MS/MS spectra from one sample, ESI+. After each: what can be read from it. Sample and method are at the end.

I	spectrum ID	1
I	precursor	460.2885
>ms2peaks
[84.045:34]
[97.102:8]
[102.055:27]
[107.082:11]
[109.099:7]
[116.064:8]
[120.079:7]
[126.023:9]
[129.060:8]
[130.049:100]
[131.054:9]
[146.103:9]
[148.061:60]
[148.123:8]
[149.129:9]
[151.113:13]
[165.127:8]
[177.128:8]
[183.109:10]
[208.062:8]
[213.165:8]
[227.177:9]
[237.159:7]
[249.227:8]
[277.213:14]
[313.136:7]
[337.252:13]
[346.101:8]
Ion C23H42NO8+, likely [M+H]+ of C23H41NO8; structure open. Class: Carboxylic acids and derivatives. A better scan would help confirm this. Confidence 0.78. Retention 4.6 min.
Assigned peaks: 177.128 = C12H17O+; 165.127 = C11H17O+; 130.049 = C5H8NO3+; 102.055 = C4H8NO2+; 84.045 = C4H6NO+

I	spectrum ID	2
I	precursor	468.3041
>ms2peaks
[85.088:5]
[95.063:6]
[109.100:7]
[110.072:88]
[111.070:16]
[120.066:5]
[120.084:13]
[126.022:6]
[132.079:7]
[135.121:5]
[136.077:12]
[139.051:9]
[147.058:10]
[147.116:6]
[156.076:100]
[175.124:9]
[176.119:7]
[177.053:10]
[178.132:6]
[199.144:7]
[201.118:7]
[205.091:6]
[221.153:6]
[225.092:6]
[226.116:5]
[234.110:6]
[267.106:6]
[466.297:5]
Best ion formula, uncertain: C24H42N3O6+. A better scan would help confirm this. Confidence 0.82. Retention 4.3 min.
Assigned peaks: 234.110 = C13H16NO3+; 221.153 = C14H21O2+; 199.144 = C10H19N2O2+; 177.053 = C10H9O3+; 156.076 = C6H10N3O2+; 147.116 = C11H15+; 110.072 = C5H8N3+; 109.100 = C8H13+

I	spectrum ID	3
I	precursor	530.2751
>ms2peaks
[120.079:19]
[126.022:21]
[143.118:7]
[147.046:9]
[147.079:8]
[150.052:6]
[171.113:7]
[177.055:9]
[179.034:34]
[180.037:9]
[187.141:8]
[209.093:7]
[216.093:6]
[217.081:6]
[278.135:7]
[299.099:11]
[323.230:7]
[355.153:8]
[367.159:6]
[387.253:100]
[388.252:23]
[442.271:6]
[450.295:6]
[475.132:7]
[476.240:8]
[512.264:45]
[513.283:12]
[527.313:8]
Best ion formula, uncertain: C26H44NO8S+. A better scan would help confirm this. Confidence 0.74. Retention 4.4 min.
Assigned peaks: 512.264 = C26H42NO7S+ (loss of H2O); 388.252 = C20H38NO4S+; 387.253 = C24H35O4+; 299.099 = C13H17NO7+•; 179.034 = C9H7O4+; 177.055 = C10H9O3+; 147.079 = C10H11O+; 147.046 = C6H11O2S+

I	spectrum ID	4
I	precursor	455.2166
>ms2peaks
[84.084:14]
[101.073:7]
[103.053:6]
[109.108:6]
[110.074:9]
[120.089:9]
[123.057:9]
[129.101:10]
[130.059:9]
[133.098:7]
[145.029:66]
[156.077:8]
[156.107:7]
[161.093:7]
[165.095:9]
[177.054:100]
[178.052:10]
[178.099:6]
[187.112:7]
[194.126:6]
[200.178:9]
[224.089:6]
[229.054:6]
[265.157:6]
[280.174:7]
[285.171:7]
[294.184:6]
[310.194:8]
Best ion formula, uncertain: C25H31N2O6+. Confidence 0.80. Retention 4.5 min.
Assigned peaks: 294.184 = C20H24NO+; 265.157 = C19H21O+; 177.054 = C10H9O3+; 129.101 = C6H13N2O+; 103.053 = C8H7+

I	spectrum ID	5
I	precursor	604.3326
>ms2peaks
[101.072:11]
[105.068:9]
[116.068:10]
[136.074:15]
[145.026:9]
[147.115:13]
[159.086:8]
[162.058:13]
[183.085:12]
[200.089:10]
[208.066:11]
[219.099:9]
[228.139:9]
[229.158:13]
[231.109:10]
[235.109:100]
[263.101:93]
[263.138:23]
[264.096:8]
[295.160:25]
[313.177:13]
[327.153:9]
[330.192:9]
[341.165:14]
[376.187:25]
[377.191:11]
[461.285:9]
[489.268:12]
Ion C30H46N5O8+, likely [M+H]+ of C30H45N5O8; structure open. A better scan would help confirm this. Confidence 0.74. Retention 4.2 min.
Assigned peaks: 489.268 = C25H37N4O6+; 461.285 = C22H41N2O8+; 341.165 = C11H25N4O8+; 330.192 = C17H24N5O2+; 327.153 = C15H23N2O6+; 313.177 = C18H23N3O2+•; 295.160 = C10H23N4O6+; 264.096 = C12H14N3O4+; 263.138 = C14H19N2O3+; 263.101 = C13H15N2O4+; 235.109 = C15H13N3+•; 229.158 = C16H21O+; 200.089 = C7H12N4O3+•; 183.085 = C6H15O6+; 159.086 = C5H11N4O2+; 136.074 = C6H8N4+•

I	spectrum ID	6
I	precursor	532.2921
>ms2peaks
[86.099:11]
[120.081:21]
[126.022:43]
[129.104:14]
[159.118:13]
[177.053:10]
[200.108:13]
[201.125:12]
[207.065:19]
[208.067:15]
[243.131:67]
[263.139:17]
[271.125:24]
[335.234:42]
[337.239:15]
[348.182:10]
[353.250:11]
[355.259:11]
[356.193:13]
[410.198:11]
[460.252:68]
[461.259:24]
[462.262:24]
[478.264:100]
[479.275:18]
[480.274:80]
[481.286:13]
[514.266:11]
Ion formula C26H46NO8S+; adduct and structure open. A better scan would help confirm this. Retention 4.3 min.

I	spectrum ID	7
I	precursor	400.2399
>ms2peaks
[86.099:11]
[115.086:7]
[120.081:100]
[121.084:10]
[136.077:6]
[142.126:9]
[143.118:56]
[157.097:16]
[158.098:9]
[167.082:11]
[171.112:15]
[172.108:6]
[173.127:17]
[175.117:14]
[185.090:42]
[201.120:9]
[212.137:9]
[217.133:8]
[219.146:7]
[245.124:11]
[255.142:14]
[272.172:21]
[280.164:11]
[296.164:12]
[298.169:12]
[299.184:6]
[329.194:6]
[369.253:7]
Fragments with one fitting formula: 157.097 C7H13N2O2+, 143.118 C7H15N2O+, 120.081 C8H10N+, 115.086 C5H11N2O+. Possible markers: 120.081 (phenylalanine immonium). Formula: undetermined. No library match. Retention 4.3 min.

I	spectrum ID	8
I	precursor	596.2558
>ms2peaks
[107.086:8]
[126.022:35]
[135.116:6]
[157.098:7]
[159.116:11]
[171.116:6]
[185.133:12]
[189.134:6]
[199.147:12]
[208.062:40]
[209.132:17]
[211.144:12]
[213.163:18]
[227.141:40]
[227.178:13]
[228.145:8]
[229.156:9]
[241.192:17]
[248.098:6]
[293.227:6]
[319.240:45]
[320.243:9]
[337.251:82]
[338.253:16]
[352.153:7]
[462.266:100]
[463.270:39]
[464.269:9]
Tentatively 3-Sulfocholyltaurine, CC(CCC(=O)NCCS(=O)(=O)O)C1CCC2C3C(O)CC4CC(OS(=O)(=O)O)CCC4(C)C3CC(O)C12C or a related isomer (C26H45NO10S2, [M+H]+). Class: Steroids and steroid derivatives. Confidence 0.52. Retention 4.2 min.
Assigned peaks: 462.266 = C22H40NO9+; 337.251 = C24H33O+; 319.240 = C24H31+; 293.227 = C22H29+; 227.178 = C17H23+; 227.141 = C16H19O+; 213.163 = C16H21+; 209.132 = C16H17+; 208.062 = C7H14NO4S+; 199.147 = C15H19+; 171.116 = C13H15+; 159.116 = C12H15+; 135.116 = C10H15+; 126.022 = C2H8NO3S+; 107.086 = C8H11+
Ranked candidates for C26H45NO10S2 [M+H]+: 3-Sulfocholyltaurine, CC(CCC(=O)NCCS(=O)(=O)O)C1CCC2C3C(O)CC4CC(OS(=O)(=O)O)CCC4(C)C3CC(O)C12C: 40%; CC(CCC(=O)NCCS(=O)(=O)O)C1CCC2C3C(OS(=O)(=O)O)CC4CC(O)CCC4(C)C3CC(O)C12C: 13%; CC(CCC(=O)NCCS(=O)(=O)O)C1CCC2C3C(OS(=O)(=O)O)C(O)C4CC(O)CCC4(C)C3CCC12C: 6%; other: 41%

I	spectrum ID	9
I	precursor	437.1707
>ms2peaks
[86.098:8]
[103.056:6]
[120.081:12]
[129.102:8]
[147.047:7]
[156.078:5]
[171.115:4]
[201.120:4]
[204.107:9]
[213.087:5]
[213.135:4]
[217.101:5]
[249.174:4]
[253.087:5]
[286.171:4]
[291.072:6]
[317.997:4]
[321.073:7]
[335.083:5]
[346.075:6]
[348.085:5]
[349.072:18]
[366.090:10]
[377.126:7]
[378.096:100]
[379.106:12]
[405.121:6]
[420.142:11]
Losses from the precursor: C3H9N to 378.096. Fragments with one fitting formula: 129.102 C6H13N2O+, 120.081 C8H10N+. Formula: undetermined. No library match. Retention 4.2 min.

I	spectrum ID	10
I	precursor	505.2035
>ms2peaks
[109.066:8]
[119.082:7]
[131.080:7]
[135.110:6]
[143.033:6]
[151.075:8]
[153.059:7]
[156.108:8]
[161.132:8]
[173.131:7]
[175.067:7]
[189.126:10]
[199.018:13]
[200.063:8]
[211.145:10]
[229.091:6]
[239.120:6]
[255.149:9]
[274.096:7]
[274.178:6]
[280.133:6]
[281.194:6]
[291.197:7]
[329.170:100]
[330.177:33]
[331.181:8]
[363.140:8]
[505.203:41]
Best ion formula, uncertain: C24H34NaO10+. A better scan would help confirm this. Confidence 0.78. Retention 4.8 min.
Assigned peaks: 505.203 = C24H34NaO10+ precursor; 363.140 = C17H24NaO7+; 329.170 = C18H26NaO4+; 281.194 = C13H29O6+; 229.091 = C7H17O8+; 173.131 = C13H17+; 161.132 = C12H17+; 151.075 = C9H11O2+; 143.033 = C6H7O4+

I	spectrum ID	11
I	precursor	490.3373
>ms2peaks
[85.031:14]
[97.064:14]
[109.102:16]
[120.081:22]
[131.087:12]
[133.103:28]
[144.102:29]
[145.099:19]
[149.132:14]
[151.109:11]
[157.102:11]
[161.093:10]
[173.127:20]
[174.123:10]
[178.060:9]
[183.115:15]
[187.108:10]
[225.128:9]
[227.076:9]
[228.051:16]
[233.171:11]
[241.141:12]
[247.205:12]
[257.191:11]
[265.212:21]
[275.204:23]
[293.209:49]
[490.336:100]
Fragments with one fitting formula: 174.123 C7H16N3O2+, 149.132 C11H17+, 144.102 C7H14NO2+, 120.081 C8H10N+, 109.102 C8H13+. Possible markers: 120.081 (phenylalanine immonium). Formula: undetermined. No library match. Retention 4.5 min.

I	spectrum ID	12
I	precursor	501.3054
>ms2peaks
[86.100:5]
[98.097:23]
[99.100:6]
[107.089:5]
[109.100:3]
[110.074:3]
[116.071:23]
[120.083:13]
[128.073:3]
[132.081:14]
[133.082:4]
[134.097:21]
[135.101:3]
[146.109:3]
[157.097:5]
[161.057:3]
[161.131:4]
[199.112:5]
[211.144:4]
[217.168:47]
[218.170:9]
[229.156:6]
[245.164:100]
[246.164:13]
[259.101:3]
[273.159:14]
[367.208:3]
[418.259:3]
Fragments with one fitting formula: 134.097 C9H12N+, 116.071 C5H10NO2+. Formula: undetermined. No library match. Retention 4.5 min.

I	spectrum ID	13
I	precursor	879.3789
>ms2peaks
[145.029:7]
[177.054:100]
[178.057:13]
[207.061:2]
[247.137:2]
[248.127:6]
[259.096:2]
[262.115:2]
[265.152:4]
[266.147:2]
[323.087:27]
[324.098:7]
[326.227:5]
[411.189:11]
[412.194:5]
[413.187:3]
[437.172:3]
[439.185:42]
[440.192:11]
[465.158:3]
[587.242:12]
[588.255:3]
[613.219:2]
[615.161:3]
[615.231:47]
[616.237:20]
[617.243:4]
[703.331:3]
Ion C48H55N4O12+, likely [M+H]+ of C48H54N4O12; structure open. Confidence 0.73. Retention 4.6 min.
Assigned peaks: 616.237 = C31H38NO12+; 587.242 = C38H35O6+; 439.185 = C24H27N2O6+; 411.189 = C23H27N2O5+; 326.227 = C13H32N3O6+; 324.098 = C17H14N3O4+; 323.087 = C14H15N2O7+; 248.127 = C14H18NO3+; 177.054 = C10H9O3+

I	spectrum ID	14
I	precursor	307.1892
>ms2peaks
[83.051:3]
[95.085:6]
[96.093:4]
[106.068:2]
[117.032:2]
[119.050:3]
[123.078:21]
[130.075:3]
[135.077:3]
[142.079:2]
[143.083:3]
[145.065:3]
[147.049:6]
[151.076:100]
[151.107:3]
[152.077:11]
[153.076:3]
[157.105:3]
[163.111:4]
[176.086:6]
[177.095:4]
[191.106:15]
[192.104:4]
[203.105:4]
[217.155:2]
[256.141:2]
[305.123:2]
Ion formula C18H27O4+; adduct and structure open. A better scan would help confirm this. Retention 4.8 min.

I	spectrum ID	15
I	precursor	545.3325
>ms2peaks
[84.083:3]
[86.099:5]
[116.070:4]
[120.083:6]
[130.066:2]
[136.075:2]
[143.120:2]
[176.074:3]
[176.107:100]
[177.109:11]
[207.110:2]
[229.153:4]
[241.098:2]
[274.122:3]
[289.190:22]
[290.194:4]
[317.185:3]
Ion C29H45N4O6+, likely [M+H]+ of C29H44N4O6; structure open. Confidence 0.75. Retention 4.4 min.
Assigned peaks: 289.190 = C17H25N2O2+; 229.153 = C11H21N2O3+; 176.107 = C11H14NO+; 116.070 = C5H10NO2+

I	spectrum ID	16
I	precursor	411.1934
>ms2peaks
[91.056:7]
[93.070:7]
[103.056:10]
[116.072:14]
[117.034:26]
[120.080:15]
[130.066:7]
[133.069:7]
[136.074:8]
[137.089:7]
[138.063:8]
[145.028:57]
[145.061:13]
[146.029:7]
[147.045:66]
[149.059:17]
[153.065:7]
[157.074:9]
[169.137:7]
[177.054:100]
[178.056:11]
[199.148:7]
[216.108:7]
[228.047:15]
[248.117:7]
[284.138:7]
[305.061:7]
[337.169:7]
Best ion formula, uncertain: C20H31N2O5S+. Class: Cinnamic acids and derivatives. Confidence 0.56. Retention 4.2 min.
Assigned peaks: 199.148 = C15H19+; 177.054 = C10H9O3+; 153.065 = C7H9N2O2+; 149.059 = C9H9O2+; 145.061 = C5H9N2O3+; 145.028 = C9H5O2+; 120.080 = C8H10N+; 117.034 = C8H5O+; 93.070 = C7H9+; 91.056 = C4H11S+

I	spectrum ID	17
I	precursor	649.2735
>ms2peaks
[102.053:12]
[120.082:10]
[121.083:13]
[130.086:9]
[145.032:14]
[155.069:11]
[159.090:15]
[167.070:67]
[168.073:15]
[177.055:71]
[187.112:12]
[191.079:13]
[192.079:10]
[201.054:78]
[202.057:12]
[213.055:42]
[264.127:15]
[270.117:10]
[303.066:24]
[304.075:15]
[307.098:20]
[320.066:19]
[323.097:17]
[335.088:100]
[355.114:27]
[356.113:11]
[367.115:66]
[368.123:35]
Ion C35H41N2O10+, likely [M+H]+ of C35H40N2O10; structure open. Confidence 0.80. Retention 4.7 min.
Assigned peaks: 368.123 = C21H20O6+•; 367.115 = C21H19O6+; 356.113 = C19H18NO6+; 355.114 = C15H19N2O8+; 335.088 = C20H15O5+; 323.097 = C12H19O10+; 320.066 = C19H12O5+•; 307.098 = C22H13NO+•; 270.117 = C9H20NO8+; 213.055 = C13H9O3+; 201.054 = C12H9O3+; 187.112 = C13H15O+; 177.055 = C10H9O3+; 167.070 = C9H11O3+; 159.090 = C10H11N2+; 155.069 = C8H11O3+; 130.086 = C6H12NO2+
Ranked candidates for C35H40N2O10 [M+H]+: COc1cc(C=CC(=O)NCCCCNC(=O)C=Cc2cc(OC)c3c(c2)C(CO)C(c2cc(OC)c(O)c(OC)c2)O3)ccc1O (in silico): 10%; other: 90%

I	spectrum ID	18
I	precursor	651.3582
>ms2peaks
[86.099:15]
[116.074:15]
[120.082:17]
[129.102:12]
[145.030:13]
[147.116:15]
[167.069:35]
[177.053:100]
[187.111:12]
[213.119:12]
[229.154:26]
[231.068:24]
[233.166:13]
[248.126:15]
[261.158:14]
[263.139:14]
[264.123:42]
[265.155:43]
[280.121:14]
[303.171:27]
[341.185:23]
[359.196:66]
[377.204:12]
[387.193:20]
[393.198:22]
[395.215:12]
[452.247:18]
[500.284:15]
Ion C32H51N4O10+, likely [M+H]+ of C32H50N4O10; structure open. A better scan would help confirm this. Confidence 0.85. Retention 4.3 min.
Assigned peaks: 500.284 = C25H42NO9+; 452.247 = C20H38NO10+; 395.215 = C20H31N2O6+; 393.198 = C15H29N4O8+; 359.196 = C20H27N2O4+; 341.185 = C20H25N2O3+; 303.171 = C20H21N3+•; 280.121 = C17H16N2O2+•; 265.155 = C14H21N2O3+; 264.123 = C14H18NO4+; 263.139 = C14H19N2O3+; 261.158 = C15H21N2O2+; 229.154 = C11H21N2O3+; 213.119 = C5H17N4O5+; 187.111 = C13H15O+; 177.053 = C10H9O3+; 167.069 = C9H11O3+; 147.116 = C11H15+; 129.102 = C6H13N2O+
Ranked candidates for C32H50N4O10 [M+H]+: CC(C)CC(NC(=O)C(Cc1ccccc1)NCC(=O)C(O)C(O)C(O)CO)C(=O)NC(CC(C)C)C(=O)N1CCCC1C(=O)O (in silico): 14%; other: 86%

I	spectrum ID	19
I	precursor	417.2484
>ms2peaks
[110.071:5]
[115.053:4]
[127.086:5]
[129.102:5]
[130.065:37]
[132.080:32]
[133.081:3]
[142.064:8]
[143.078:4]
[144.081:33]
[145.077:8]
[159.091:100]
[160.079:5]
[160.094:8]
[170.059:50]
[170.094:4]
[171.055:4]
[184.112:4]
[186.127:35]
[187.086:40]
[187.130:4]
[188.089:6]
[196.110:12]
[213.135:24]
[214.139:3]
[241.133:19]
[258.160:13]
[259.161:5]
Tentatively CC(C)CC(NC(=O)C(NC(=O)C(N)Cc1c[nH]c2ccccc12)C(C)C)C(=O)O or a related isomer (C22H32N4O4, [M+H]+). Confidence 0.52. Retention 4.2 min.
Assigned peaks: 258.160 = C15H20N3O+; 241.133 = C15H17N2O+; 187.086 = C11H11N2O+; 186.127 = C13H16N+; 171.055 = C10H7N2O+; 170.059 = C11H8NO+; 159.091 = C10H11N2+; 144.081 = C10H10N+; 132.080 = C9H10N+; 130.065 = C9H8N+; 129.102 = C6H13N2O+; 127.086 = C6H11N2O+; 110.071 = C5H8N3+
Ranked candidates for C22H32N4O4 [M+H]+: CC(C)CC(NC(=O)C(NC(=O)C(N)Cc1c[nH]c2ccccc12)C(C)C)C(=O)O: 24%; CCC(C)C(NC(=O)C(NC(=O)C(N)Cc1c[nH]c2ccccc12)C(C)C)C(=O)O: 7%; other: 69%

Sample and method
Organism or sample type: Mus musculus
MS platform: maXis
Preparation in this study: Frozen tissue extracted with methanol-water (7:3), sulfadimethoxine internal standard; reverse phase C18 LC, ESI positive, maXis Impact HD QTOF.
Extract: methanol-water (7:3)
Material: caecum
Treatment: gavage of Tyrosocholic acid
Method: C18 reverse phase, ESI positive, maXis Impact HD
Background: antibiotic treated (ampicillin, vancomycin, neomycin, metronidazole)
Health: healthy
Title: Antibiotic Mice All Tissue
Tags: Antibiotics, Bile Acids, Mice tissue
Accession: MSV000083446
